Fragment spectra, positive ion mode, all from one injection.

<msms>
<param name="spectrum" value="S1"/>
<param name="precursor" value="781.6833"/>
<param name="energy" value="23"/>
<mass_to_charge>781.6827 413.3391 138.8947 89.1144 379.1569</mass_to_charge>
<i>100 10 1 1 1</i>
<assignment>"C53H90NaO2+ (precursor)" "C26H46NaO2+" "" "" ""</assignment>
</msms>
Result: A weak lead: CE 26:3, C53H90O2, [M+Na]+. Another ion of the same compound would help confirm this. Estimated probability 0.69. It comes off at 13.5 min.

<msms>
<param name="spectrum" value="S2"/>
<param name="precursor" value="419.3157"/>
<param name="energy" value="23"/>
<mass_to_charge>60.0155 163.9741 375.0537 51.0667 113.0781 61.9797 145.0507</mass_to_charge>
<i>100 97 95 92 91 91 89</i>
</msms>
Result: Tentative composition C26H43O4+. This scan alone may not settle the call. Much of the strong signal is not assigned to this ion. It comes off at 13.5 min.

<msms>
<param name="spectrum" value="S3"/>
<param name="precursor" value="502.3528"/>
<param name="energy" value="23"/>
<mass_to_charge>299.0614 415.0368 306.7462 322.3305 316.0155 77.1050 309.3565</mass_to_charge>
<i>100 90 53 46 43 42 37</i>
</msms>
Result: Reads as siloxane background ion. This scan alone may not settle the call. Estimated probability 0.93. It comes off at 13.5 min.

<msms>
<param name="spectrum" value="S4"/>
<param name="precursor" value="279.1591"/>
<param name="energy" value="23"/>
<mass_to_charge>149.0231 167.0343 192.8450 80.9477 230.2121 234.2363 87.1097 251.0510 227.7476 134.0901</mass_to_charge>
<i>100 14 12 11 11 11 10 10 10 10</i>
<assignment>"C8H5O3+" "C8H7O4+" "" "" "" "" "" "" "" ""</assignment>
</msms>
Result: Likely formula C16H22O4 ([M+H]+, ion C16H23O4+). Likely class: Benzene and substituted derivatives. This scan alone may not settle the call. Estimated probability 0.73. It comes off at 13.6 min.
Candidates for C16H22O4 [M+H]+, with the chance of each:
  O=C1CCC2(CC1)OOC1(O2)C2CC3CC(C2)CC1C3 9%
  Diisobutyl phthalate, CC(C)COC(=O)c1ccccc1C(=O)OCC(C)C 4%
  not listed 87%

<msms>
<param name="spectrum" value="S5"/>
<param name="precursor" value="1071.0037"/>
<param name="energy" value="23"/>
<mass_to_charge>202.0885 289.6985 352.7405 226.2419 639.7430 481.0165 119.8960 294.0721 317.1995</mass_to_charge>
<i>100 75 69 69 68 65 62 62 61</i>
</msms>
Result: Tentative composition C69H132NO6+. This scan alone may not settle the call. Much of the strong signal is not assigned to this ion. It comes off at 13.6 min.

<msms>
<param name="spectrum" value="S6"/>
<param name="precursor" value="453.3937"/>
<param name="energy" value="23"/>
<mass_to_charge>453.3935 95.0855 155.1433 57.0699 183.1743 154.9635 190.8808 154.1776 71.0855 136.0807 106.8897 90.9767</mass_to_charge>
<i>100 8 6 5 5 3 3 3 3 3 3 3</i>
<assignment>"C28H53O4+ (precursor)" "C7H11+" "C10H19O+" "C4H9+" "C12H23O+" "" "" "" "C5H11+" "" "" ""</assignment>
</msms>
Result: Tentative composition C28H53O4+. Estimated probability 0.68. The spectrum may be mixed. It comes off at 13.7 min.

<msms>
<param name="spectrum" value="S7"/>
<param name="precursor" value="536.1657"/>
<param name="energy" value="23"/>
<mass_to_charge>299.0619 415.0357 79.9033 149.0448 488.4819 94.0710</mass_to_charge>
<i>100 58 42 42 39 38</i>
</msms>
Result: Reads as siloxane background ion. This scan alone may not settle the call. Estimated probability 0.93. It comes off at 13.7 min.

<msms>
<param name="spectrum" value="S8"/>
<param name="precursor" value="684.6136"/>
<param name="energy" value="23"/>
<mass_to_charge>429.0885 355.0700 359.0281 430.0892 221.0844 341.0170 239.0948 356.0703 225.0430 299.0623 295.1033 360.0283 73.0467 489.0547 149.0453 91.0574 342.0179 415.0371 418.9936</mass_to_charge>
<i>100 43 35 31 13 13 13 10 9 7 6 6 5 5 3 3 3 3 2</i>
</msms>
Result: Reads as siloxane background ion. Estimated probability 0.95. The spectrum may be mixed. It comes off at 13.7 min.

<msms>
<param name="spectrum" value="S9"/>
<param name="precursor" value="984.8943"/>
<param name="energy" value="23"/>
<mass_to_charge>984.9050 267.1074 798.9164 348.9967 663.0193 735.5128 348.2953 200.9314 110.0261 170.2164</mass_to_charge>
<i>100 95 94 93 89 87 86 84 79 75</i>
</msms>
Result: Tentative composition C63H118NO6+. This scan alone may not settle the call. Much of the strong signal is not assigned to this ion. It comes off at 13.8 min.

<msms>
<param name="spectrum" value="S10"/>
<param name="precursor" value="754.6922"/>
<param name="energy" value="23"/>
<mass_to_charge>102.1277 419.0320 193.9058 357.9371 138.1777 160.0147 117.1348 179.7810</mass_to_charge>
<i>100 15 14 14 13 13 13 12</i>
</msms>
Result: Tentative composition C46H92NO6+. Estimated probability 0.63. It comes off at 13.8 min.

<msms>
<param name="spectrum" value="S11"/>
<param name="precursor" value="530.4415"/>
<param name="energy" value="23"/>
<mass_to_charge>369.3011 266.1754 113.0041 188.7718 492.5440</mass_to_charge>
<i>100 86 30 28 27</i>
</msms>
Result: Tentative composition C30H60NO6+. It comes off at 13.8 min.

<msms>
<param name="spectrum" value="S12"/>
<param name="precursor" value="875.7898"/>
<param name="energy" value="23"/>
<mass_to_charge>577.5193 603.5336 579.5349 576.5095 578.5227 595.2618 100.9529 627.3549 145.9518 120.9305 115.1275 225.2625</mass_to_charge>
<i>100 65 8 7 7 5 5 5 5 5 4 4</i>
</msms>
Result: Tentative composition C55H104NO6+. It comes off at 13.9 min.

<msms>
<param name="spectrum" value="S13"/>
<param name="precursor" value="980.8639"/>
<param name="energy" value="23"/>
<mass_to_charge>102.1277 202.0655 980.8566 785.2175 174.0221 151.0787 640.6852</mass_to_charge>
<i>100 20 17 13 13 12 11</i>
<assignment>"" "C15H8N+" "C63H114NO6+ (precursor)" "" "" "" ""</assignment>
</msms>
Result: Tentative composition C63H114NO6+. Estimated probability 0.74. It comes off at 13.9 min.

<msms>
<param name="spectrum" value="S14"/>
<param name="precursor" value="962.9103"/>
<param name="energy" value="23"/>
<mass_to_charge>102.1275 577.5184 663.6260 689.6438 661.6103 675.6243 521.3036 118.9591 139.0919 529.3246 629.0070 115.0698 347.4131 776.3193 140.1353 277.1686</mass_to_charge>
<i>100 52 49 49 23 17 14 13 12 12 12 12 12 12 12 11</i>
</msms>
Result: The ion is C61H120NO6+. This scan alone may not settle the call. It comes off at 13.9 min.

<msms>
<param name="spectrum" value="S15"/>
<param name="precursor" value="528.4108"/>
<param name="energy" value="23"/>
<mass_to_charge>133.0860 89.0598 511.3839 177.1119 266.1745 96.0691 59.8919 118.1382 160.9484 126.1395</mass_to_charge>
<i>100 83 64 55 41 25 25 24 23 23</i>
<assignment>"C6H13O3+" "C4H9O2+" "C26H55O9+ loss of NH3" "C8H17O4+" "C15H24NO3+" "" "" "" "" ""</assignment>
</msms>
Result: Tentative composition C26H58NO9+. Estimated probability 0.81. It comes off at 13.9 min.

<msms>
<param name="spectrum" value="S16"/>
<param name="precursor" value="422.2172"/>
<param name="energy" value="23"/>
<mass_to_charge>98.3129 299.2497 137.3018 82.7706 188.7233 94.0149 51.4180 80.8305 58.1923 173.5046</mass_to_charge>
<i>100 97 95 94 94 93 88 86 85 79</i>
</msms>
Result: Tentative composition C22H32NO7+. This scan alone may not settle the call. Much of the strong signal is not assigned to this ion. It comes off at 14.0 min.

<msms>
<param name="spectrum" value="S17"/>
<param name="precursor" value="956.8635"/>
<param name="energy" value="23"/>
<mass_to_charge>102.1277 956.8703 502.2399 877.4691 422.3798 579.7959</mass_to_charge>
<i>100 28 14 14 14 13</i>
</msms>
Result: Tentative composition C61H114NO6+. Estimated probability 0.81. It comes off at 14.0 min.

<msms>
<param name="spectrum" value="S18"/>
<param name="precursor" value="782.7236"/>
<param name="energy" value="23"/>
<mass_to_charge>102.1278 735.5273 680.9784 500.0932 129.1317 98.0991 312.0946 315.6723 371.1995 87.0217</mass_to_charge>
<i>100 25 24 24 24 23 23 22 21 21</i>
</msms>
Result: Tentative composition C48H96NO6+. It comes off at 14.1 min.

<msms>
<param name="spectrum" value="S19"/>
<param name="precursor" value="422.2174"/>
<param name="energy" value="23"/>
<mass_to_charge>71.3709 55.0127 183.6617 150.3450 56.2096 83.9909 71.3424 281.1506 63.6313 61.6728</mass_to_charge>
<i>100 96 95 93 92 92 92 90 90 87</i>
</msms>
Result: Tentative composition C22H32NO7+. Another ion of the same compound would help confirm this. Much of the strong signal is not assigned to this ion. It comes off at 14.3 min.

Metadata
Organism or sample type: Homo sapiens
Mass spectrometer: Thermo Orbitrap Exploris 240
Study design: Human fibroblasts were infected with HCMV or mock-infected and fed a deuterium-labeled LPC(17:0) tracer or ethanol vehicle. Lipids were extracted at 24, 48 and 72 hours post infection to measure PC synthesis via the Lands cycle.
Time: 24 hours post infection
Treatment: mock infection
Strain: HFF-hTERT fibroblasts
Material: cultured fibroblast cells
Run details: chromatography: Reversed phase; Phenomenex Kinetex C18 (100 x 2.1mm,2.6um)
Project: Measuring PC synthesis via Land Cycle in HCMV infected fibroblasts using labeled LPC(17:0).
